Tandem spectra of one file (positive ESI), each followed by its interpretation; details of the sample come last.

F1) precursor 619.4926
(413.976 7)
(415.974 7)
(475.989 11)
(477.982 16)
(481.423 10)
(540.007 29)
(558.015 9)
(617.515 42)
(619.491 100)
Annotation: Composition C36H68NaO6+; not identified further. This scan alone may not settle the call. RT = 12.6 min

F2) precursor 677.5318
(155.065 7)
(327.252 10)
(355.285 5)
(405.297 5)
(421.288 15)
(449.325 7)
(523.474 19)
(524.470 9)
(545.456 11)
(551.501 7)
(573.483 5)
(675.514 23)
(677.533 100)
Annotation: Best ion formula, uncertain: C39H74NaO7+. RT = 12.6 min

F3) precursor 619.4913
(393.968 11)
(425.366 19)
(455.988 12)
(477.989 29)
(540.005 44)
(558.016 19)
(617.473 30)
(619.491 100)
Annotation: Composition C36H68NaO6+; not identified further. This scan alone may not settle the call. RT = 12.7 min

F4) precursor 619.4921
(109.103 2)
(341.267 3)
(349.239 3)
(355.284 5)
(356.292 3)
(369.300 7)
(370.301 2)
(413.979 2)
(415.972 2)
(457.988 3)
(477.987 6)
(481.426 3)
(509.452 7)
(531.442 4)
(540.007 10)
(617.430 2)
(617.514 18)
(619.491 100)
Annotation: Composition C36H68NaO6+; not identified further. This scan alone may not settle the call. RT = 12.7 min

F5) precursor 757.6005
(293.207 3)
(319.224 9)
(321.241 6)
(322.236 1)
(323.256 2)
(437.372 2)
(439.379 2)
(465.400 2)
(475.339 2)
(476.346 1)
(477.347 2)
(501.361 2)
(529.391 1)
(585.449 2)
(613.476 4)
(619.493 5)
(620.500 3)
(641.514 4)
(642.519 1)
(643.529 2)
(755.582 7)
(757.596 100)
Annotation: Best ion formula, uncertain: C45H82NaO7+. RT = 12.9 min.
Peak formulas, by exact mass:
- m/z 757.596 C45H82NaO7+ precursor
- m/z 643.529 C41H71O5+ (C4H11NaO2 lost)
- m/z 619.493 C38H67O6+ (C7H15NaO lost)
- m/z 613.476 C37H66NaO5+ (C8H16O2 lost)
- m/z 585.449 C35H62NaO5+ (C10H20O2 lost)
- m/z 465.400 C31H54NaO+
- m/z 439.379 C27H51O4+
- m/z 437.372 C29H50NaO+
- m/z 321.241 C20H33O3+

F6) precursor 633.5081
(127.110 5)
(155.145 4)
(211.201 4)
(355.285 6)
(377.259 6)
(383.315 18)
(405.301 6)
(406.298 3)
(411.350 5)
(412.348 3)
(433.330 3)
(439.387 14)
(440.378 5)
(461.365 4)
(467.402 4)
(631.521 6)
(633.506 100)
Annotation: Ion C37H70NaO6+, likely [M+Na]+ of C37H70O6; structure open. Class: Glycerolipids. This scan alone may not settle the call. RT = 13.1 min.
Peak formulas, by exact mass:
- m/z 633.506 C37H70NaO6+ precursor
- m/z 439.387 C29H52NaO+ (C8H18O5 lost)
- m/z 383.315 C23H43O4+
- m/z 355.285 C21H39O4+
- m/z 127.110 C8H15O+

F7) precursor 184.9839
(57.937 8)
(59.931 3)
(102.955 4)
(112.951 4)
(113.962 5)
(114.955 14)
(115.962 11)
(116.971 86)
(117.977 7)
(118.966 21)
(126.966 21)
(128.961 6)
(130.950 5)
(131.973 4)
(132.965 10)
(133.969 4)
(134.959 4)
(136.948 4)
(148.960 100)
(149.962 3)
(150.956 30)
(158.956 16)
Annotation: Likely inorganic or metal-containing ion. RT = 13.2 min

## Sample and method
Source given for the study: food metagenome
Instrument: maXis
Extract: ethanol-water (19:1)
Material: Parmiggiano Reggiano DOP
Method: C18 reverse phase UHPLC, maXis Impact HD, ESI positive, LC-MS/MS
Study: GFOP - Food - Italy - Italy plate1
Tags: food, Italy
Accession: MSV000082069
